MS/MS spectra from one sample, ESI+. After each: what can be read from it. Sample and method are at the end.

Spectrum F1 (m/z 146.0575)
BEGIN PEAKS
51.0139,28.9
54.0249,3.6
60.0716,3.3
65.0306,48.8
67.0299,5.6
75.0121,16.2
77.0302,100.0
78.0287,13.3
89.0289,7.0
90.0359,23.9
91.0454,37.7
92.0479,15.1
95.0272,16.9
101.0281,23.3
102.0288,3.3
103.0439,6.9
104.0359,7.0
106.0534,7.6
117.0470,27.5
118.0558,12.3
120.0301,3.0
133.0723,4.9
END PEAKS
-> Best ion formula, uncertain: C7H9NNaO+. A better scan would help confirm this. Some main peaks are unassigned, so the spectrum may be mixed. Retention 1.1 min.

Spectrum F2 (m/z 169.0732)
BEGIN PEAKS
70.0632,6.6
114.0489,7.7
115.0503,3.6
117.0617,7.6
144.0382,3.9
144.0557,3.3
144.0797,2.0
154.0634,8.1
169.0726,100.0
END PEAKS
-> Ion formula C9H10N2Na+; adduct and structure open. This ion alone may not settle the call. Retention 1.1 min.

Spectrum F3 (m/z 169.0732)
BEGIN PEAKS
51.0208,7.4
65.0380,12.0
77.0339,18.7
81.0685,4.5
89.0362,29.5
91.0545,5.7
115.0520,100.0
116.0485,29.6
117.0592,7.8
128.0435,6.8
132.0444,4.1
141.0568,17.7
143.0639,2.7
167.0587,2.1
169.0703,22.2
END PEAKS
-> Best ion formula, uncertain: C9H10N2Na+. Retention 1.1 min.
Assigned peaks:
- 65.0380 = C5H5+
- 91.0545 = C7H7+ (C2H3N2Na lost)
- 116.0485 = C8H6N+ (CH4NNa lost)

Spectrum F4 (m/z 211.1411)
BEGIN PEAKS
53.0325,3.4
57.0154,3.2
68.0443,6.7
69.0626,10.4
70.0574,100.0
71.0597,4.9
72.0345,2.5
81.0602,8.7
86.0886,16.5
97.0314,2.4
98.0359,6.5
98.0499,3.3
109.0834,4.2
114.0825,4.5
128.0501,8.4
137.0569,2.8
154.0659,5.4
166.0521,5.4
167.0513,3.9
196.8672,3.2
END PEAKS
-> Ion formula C11H19N2O2+; adduct and structure open. A better scan would help confirm this. Some main peaks are unassigned, so the spectrum may be mixed. Retention 1.2 min.

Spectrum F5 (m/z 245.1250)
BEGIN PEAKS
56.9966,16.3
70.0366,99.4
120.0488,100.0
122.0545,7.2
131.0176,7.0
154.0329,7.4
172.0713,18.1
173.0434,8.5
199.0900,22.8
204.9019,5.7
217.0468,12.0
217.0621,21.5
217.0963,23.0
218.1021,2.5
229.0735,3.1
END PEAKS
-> Best ion formula, uncertain: C14H17N2O2+. A better scan would help confirm this. Retention 1.3 min.

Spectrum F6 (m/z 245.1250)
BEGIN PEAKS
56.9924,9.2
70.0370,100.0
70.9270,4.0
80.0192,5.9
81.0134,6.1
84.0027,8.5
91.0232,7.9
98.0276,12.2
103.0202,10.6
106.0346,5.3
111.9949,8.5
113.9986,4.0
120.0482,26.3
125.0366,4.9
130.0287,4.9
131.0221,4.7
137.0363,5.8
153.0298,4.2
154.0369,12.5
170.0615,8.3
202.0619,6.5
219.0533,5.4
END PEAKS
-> Best ion formula, uncertain: C14H17N2O2+. A better scan would help confirm this. Some main peaks are unassigned, so the spectrum may be mixed. Retention 1.3 min.

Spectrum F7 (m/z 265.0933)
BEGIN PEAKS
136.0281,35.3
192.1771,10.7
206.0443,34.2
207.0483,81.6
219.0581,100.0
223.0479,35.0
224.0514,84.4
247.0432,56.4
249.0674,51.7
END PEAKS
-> Best ion formula, uncertain: C16H13N2O2+. A better scan would help confirm this. Retention 1.3 min.

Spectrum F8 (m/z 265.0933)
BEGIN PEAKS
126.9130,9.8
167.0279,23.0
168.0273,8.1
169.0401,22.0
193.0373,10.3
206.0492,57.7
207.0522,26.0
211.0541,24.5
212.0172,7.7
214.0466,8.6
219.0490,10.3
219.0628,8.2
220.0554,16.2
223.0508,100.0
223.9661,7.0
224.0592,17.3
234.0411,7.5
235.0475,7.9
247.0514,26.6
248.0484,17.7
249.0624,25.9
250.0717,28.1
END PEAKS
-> Best ion formula, uncertain: C16H13N2O2+. A better scan would help confirm this. Retention 1.3 min.

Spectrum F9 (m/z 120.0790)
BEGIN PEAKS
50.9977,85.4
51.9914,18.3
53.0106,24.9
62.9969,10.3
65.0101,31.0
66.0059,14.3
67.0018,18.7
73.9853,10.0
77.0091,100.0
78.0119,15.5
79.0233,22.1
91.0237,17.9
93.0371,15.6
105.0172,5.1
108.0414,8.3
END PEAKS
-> Best ion formula, uncertain: C8H10N+. A better scan would help confirm this. Some main peaks are unassigned, so the spectrum may be mixed. Retention 1.3 min.

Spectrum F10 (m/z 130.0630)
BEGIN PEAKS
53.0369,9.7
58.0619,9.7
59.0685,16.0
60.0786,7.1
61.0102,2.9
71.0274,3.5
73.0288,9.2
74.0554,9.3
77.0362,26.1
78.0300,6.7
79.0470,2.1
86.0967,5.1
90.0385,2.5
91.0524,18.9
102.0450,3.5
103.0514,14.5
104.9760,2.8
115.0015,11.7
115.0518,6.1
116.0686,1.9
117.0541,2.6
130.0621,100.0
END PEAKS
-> Precursor loses HCN to 103.0514. Fragments with one fitting formula: 117.0541 C5H9O3+, 73.0288 C3H5O2+. No formula scored well. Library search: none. Retention 1.4 min.

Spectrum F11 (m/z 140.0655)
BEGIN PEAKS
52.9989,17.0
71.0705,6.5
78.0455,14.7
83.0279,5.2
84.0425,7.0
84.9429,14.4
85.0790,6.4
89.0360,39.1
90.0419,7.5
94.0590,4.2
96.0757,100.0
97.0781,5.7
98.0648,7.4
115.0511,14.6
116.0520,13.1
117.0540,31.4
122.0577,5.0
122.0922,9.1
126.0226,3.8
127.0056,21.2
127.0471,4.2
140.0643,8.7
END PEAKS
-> Precursor loses CO2 to 96.0757. No formula scored well. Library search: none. Retention 1.4 min.

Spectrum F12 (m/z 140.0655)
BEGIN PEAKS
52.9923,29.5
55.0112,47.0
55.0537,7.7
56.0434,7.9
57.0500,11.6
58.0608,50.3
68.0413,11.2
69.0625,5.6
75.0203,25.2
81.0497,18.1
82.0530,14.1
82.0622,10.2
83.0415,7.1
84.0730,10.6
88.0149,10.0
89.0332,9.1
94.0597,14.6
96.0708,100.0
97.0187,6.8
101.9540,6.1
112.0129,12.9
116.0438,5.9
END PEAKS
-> Precursor loses CH2O2 to 94.0597. No formula scored well. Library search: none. Retention 1.4 min.

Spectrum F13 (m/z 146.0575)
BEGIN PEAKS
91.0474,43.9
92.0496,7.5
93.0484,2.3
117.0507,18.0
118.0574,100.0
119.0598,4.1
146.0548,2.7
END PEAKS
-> Best ion formula, uncertain: C7H9NNaO+. A better scan would help confirm this. Some main peaks are unassigned, so the spectrum may be mixed. Retention 1.5 min.

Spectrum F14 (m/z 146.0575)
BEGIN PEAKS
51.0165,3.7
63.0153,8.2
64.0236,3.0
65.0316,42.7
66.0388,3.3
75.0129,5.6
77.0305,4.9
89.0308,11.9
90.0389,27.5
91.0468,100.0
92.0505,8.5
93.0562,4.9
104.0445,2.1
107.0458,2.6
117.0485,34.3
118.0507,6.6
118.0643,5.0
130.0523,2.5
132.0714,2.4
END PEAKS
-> Best ion formula, uncertain: C7H9NNaO+. A better scan would help confirm this. Some main peaks are unassigned, so the spectrum may be mixed. Retention 1.5 min.

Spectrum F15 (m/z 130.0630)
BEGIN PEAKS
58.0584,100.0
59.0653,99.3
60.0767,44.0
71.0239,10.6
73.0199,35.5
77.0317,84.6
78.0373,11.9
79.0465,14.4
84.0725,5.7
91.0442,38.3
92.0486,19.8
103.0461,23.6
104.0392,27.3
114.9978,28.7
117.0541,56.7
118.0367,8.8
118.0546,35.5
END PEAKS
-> Fragments with one fitting formula: 117.0541 C5H9O3+, 71.0239 C2H3N2O+. No formula scored well. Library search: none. Retention 1.5 min.

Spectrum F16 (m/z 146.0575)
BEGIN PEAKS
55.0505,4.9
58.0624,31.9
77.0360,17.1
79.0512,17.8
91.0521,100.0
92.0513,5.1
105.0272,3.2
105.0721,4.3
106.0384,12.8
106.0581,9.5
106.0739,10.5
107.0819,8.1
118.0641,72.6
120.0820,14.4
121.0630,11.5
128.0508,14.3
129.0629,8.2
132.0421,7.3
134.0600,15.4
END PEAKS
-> Best ion formula, uncertain: C7H9NNaO+. A better scan would help confirm this. Retention 1.5 min.

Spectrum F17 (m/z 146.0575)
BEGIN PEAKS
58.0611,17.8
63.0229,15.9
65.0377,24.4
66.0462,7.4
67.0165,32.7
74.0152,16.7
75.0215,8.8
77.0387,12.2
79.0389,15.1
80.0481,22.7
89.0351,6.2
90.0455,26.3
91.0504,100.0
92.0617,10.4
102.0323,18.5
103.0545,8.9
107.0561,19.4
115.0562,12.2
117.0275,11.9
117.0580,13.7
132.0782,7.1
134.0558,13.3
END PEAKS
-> Best ion formula, uncertain: C7H9NNaO+. A better scan would help confirm this. Retention 1.5 min.
Assigned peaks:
- 63.0229 = C5H3+ (C2H6NNaO lost)
- 65.0377 = C5H5+ (C2H4NNaO lost)
- 77.0387 = C6H5+ (CH4NNaO lost)

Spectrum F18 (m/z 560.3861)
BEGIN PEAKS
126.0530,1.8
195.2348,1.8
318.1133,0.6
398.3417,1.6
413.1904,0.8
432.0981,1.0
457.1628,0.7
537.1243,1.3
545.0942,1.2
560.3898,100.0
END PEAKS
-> Best ion formula, uncertain: C33H54NO6+. A better scan would help confirm this. Retention 1.5 min.

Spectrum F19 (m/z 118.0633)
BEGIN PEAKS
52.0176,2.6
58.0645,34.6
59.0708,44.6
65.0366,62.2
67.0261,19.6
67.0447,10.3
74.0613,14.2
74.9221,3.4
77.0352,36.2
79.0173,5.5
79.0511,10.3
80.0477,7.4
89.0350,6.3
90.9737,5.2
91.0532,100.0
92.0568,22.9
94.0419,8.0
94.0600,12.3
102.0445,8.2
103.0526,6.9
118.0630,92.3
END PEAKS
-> Precursor loses HCN to 91.0532. Fragments with one fitting formula: 74.0613 C3H8NO+. No formula scored well. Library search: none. Retention 1.5 min.

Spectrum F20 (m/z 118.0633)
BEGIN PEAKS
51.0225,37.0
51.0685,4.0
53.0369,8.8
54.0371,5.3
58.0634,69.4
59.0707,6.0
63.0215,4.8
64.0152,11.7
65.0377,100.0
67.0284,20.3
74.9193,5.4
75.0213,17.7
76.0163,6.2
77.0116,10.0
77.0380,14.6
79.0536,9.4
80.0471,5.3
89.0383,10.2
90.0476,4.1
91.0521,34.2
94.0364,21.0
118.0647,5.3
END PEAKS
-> Precursor loses HCN to 91.0521. No formula scored well. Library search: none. Retention 1.5 min.

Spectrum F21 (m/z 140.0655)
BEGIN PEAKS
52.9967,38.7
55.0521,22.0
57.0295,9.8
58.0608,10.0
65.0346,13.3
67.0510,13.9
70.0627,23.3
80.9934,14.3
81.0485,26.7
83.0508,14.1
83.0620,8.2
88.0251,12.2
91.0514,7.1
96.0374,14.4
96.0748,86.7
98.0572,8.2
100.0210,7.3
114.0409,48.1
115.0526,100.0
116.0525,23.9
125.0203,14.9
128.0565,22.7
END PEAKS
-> Precursor loses CO2 to 96.0748, C3H9N to 80.9934, C2H5NO2 to 65.0346. No formula scored well. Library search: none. Retention 1.6 min.

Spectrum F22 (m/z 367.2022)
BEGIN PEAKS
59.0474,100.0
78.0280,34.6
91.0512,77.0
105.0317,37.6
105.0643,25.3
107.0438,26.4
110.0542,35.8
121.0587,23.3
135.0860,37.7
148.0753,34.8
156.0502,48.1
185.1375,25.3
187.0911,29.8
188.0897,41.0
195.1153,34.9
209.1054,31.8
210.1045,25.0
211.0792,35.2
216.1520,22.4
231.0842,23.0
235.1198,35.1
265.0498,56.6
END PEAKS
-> Fragments with one fitting formula: 105.0643 C3H9N2O2+, 59.0474 C3H7O+. No formula scored well. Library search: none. Retention 1.6 min.

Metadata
Sample origin: Antarctic bacteria
Instrument: Agilent QTOF
Study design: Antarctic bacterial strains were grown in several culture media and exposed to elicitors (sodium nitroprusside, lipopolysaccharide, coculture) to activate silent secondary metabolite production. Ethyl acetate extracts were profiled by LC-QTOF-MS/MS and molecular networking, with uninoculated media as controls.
Treatment: untreated control
Medium: GYA
Dataset: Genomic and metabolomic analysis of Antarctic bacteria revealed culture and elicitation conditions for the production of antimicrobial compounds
